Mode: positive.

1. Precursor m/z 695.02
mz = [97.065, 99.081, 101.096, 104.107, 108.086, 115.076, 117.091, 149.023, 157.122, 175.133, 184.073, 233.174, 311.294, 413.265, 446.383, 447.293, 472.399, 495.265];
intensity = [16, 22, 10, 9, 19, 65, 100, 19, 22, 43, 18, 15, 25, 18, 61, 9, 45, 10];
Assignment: Low-mass fragments fit 117.091 C6H13O2+, 115.076 C6H11O2+, 104.107 C5H14NO+, 101.096 C6H13O+, 99.081 C6H11O+, 97.065 C6H9O+. Eluted at 56.6 min.

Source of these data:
Organism or sample type: Theonella swinhoei
Instrument: Q Exactive
Preparation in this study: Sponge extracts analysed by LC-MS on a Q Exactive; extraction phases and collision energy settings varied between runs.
Dataset: Theonella swinhoei (white chemotype)
MassIVE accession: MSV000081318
